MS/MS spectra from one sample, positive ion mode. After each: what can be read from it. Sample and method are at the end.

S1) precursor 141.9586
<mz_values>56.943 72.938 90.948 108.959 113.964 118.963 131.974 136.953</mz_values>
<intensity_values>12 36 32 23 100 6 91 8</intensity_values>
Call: Reads as inorganic or metal-containing ion. Retention 427 s.

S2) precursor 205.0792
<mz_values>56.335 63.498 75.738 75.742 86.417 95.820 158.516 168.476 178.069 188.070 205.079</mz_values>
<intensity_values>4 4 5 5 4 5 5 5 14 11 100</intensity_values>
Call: Losses from the precursor: HCN to 178.069. Ion formula probably C11H13N2S+. This scan alone may not settle the call. Retention 407 s.

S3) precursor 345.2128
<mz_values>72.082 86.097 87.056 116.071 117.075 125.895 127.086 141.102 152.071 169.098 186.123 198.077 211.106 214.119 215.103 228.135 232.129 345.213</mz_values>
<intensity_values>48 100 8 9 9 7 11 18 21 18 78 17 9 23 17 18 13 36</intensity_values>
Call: Main product ions: 86.097 C5H12N+, 72.082 C4H10N+. Likely formula C15H28N4O5 ([M+H]+, ion C15H29N4O5+). Retention 430 s.
Candidates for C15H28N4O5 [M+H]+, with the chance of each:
- Val-Asn-Ile, CCC(C)C(NC(=O)C(CC(N)=O)NC(=O)C(N)C(C)C)C(=O)O: 0.16
- Val-Asn-Leu, CC(C)CC(NC(=O)C(CC(N)=O)NC(=O)C(N)C(C)C)C(=O)O: 0.14
- something else: 0.70

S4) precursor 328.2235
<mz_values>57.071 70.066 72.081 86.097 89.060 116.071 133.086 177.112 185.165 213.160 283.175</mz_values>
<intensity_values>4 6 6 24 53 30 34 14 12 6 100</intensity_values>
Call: Main product ions: 116.071 C5H10NO2+, 86.097 C5H12N+. Ion formula probably C16H30N3O4+. Retention 405 s.
Candidates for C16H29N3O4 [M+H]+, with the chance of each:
- Leu-Val-Pro, CC(C)CC(N)C(=O)NC(C(=O)N1CCCC1C(=O)O)C(C)C: 0.06
- Ile-Val-Pro, CCC(C)C(N)C(=O)NC(C(=O)N1CCCC1C(=O)O)C(C)C: 0.05
- something else: 0.89

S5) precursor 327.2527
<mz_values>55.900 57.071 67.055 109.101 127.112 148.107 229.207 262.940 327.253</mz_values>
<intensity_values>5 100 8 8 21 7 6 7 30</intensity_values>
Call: Peaks explained: 127.112 C8H15O+, 109.101 C8H13+, 67.055 C5H7+, 57.071 C4H9+. Ion formula probably C19H35O4+. Retention 437 s.

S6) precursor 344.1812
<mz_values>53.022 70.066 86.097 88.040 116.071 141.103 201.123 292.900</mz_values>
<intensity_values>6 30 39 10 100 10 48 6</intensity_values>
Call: Fragments: 201.123 C9H17N2O3+, 116.071 C5H10NO2+. [M+H]+ of C15H25N3O6; a weak lead is Asp-Ile-Pro, CCC(C)C(NC(=O)C(N)CC(=O)O)C(=O)N1CCCC1C(=O)O or something close to it. Likely class: Carboxylic acids and derivatives. Retention 430 s.
Candidates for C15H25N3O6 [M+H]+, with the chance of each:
- Asp-Ile-Pro, CCC(C)C(NC(=O)C(N)CC(=O)O)C(=O)N1CCCC1C(=O)O: 0.58
- Asp-Leu-Pro, CC(C)CC(NC(=O)C(N)CC(=O)O)C(=O)N1CCCC1C(=O)O: 0.05
- something else: 0.37

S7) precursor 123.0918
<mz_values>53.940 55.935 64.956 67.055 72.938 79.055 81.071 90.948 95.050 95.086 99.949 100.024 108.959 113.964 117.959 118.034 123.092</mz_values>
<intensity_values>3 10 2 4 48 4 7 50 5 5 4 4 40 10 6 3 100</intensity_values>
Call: Ion formula probably C7H11N2+. The call may need more than this one scan. Much of the strong signal is not assigned to this ion. Retention 421 s.

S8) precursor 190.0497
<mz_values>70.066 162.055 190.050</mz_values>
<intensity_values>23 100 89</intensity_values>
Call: Losses from the precursor: CO to 162.055. Tentatively Kynurenic acid, O=C(O)c1cc(=O)c2ccccc2[nH]1 (C10H7NO3, [M+H]+). Retention 417 s.
Candidates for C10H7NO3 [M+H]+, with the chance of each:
- Kynurenic acid, O=C(O)c1cc(=O)c2ccccc2[nH]1: 0.55
- (8-hydroxyquinolin-2-yl) formate, O=COc1ccc2cccc(O)c2n1: 0.07
- 8-hydroxy-2-quinolinecarboxylic acid, O=C(O)c1ccc2cccc(O)c2n1: 0.04
- something else: 0.34

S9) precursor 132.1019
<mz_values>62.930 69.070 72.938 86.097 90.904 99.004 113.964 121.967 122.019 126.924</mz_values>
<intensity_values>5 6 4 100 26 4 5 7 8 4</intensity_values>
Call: Losses from the precursor: CH2O2 to 86.097. Main product ions: 86.097 C5H12N+, 69.070 C5H9+. [M+H]+ of C6H13NO2; a weak lead is Leucine, CC(C)CC(N)C(=O)O or something close to it. Likely class: Carboxylic acids and derivatives. Retention 420 s.
Candidates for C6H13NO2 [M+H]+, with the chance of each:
- Leucine, CC(C)CC(N)C(=O)O: 0.56
- Isoleucine, CCC(C)C(N)C(=O)O: 0.10
- something else: 0.34

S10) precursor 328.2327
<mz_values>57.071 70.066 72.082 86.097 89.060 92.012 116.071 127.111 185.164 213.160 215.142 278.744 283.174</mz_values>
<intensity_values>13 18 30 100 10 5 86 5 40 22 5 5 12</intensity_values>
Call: Ion formula probably C14H34NO7+. Likely class: Organooxygen compounds. This scan alone may not settle the call. Retention 409 s.

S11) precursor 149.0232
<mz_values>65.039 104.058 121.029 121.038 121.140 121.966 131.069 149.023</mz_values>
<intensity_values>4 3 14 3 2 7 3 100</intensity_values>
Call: Losses from the precursor: CO to 121.029. Assigned ions: 121.029 C7H5O2+, 65.039 C5H5+. The ion is C8H5O3+. Retention 405 s.

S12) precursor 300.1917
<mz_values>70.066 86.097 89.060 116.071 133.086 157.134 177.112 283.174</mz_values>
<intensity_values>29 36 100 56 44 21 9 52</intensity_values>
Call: Main product ions: 157.134 C8H17N2O+, 116.071 C5H10NO2+, 86.097 C5H12N+, 70.066 C4H8N+. Ion formula probably C14H26N3O4+. Retention 406 s.

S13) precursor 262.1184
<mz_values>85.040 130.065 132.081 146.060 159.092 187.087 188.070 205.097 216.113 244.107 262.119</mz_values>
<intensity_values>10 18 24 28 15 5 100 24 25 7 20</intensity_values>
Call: Assigned ions: 188.070 C11H10NO2+, 146.060 C9H8NO+. [M+H]+ of C13H15N3O3; a weak lead is Glycyl-tryptophan, NCC(=O)NC(Cc1c[nH]c2ccccc12)C(=O)O or something close to it. Likely class: Carboxylic acids and derivatives. Retention 422 s.
Candidates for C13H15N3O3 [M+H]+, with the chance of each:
- Glycyl-tryptophan, NCC(=O)NC(Cc1c[nH]c2ccccc12)C(=O)O: 0.68
- something else: 0.32

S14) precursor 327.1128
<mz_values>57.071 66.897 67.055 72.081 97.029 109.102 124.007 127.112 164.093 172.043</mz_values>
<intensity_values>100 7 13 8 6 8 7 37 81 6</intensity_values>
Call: Fragments with one fitting formula: 127.112 C8H15O+, 109.102 C8H13+, 97.029 C5H5O2+, 72.081 C4H10N+. No formula scored well. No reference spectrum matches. Retention 423 s.

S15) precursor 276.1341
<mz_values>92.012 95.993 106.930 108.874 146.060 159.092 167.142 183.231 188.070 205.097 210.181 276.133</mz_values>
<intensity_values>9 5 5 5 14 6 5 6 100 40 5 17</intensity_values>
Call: Assigned ions: 205.097 C11H13N2O2+, 188.070 C11H10NO2+. Likely Alanyl-tryptophan, CC(N)C(=O)NC(Cc1c[nH]c2ccccc12)C(=O)O or a close isomer (C14H17N3O3, [M+H]+). Likely class: Carboxylic acids and derivatives. Retention 431 s.
Candidates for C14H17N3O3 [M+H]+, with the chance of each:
- Alanyl-tryptophan, CC(N)C(=O)NC(Cc1c[nH]c2ccccc12)C(=O)O: 0.71
- something else: 0.29

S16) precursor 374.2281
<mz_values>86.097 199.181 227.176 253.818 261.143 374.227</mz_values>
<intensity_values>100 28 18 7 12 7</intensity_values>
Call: [M+H]+ of C17H31N3O6; a weak lead is Ile-Leu-Glu, CCC(C)C(N)C(=O)NC(CC(C)C)C(=O)NC(CCC(=O)O)C(=O)O or something close to it. Retention 412 s.
Candidates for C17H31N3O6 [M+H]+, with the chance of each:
- Ile-Ile-Glu, CCC(C)C(N)C(=O)NC(C(=O)NC(CCC(=O)O)C(=O)O)C(C)CC: 0.06
- Leu-Leu-Glu, CC(C)CC(N)C(=O)NC(CC(C)C)C(=O)NC(CCC(=O)O)C(=O)O: 0.06
- Ile-Leu-Glu, CCC(C)C(N)C(=O)NC(CC(C)C)C(=O)NC(CCC(=O)O)C(=O)O: 0.05
- something else: 0.83

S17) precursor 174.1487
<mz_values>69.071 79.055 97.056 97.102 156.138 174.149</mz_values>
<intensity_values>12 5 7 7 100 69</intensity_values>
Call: Losses from the precursor: H2O to 156.138. Tentatively 6-(propylamino)hexanoic acid, CCCNCCCCCC(=O)O (C9H19NO2, [M+H]+). Retention 430 s.
Candidates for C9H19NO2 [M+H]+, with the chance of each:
- 6-(propylamino)hexanoic acid, CCCNCCCCCC(=O)O: 0.65
- something else: 0.35

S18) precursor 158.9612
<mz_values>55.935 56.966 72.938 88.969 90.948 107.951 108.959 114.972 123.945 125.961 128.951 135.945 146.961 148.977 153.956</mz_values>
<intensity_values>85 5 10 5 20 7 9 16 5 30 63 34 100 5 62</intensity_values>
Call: Reads as inorganic or metal-containing ion. Retention 424 s.

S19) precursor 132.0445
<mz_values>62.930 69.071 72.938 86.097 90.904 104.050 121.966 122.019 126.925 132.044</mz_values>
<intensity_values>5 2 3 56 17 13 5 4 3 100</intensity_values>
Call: Losses from the precursor: CO to 104.050. Fragments with one fitting formula: 104.050 C7H6N+. No formula scored well. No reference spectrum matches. Retention 399 s.

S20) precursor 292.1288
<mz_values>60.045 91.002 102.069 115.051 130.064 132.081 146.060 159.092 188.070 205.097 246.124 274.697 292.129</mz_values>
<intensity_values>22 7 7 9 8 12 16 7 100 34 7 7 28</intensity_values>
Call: Main product ions: 205.097 C11H13N2O2+, 188.070 C11H10NO2+, 60.045 C2H6NO+. Likely NC(CO)C(=O)NC(Cc1c[nH]c2ccccc12)C(=O)O or a close isomer (C14H17N3O4, [M+H]+). Likely class: Carboxylic acids and derivatives. Retention 411 s.
Candidates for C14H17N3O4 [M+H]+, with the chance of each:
- NC(CO)C(=O)NC(Cc1c[nH]c2ccccc12)C(=O)O: 0.73
- something else: 0.27

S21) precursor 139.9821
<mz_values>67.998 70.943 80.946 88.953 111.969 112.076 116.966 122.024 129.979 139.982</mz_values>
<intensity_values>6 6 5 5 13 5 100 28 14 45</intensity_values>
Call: Reads as inorganic or metal-containing ion. Retention 397 s.

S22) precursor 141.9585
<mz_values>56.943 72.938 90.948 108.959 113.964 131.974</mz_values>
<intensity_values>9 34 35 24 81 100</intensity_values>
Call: Reads as inorganic or metal-containing ion. Retention 402 s.

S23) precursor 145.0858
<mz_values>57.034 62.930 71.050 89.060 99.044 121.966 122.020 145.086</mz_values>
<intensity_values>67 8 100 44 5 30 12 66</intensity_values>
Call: Assigned ions: 89.060 C4H9O2+, 71.050 C4H7O+, 57.034 C3H5O+. The ion is C7H13O3+. Retention 436 s.
Candidates, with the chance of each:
- 1-butyrylglycerol, CCCC(=O)OCC(O)CO as [M+H-H2O]+: 0.21
- 3-oxopropyl butanoate, CCCC(=O)OCCC=O as [M+H]+: 0.03
- something else: 0.76

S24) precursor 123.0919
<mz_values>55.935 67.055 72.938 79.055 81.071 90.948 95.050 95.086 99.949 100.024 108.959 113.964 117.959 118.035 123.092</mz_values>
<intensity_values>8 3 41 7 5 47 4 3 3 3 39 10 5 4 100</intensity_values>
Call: Ion formula probably C7H11N2+. The call may need more than this one scan. Much of the strong signal is not assigned to this ion. Retention 398 s.

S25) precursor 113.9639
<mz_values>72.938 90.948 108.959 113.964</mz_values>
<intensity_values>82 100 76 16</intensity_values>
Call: Reads as iron adduct ion (FeC2H4NO+). Retention 423 s.

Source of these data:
Mass spectrometer: Q Exactive
Material: sewage sludge
Method: iterative inclusion list acquisition
Study: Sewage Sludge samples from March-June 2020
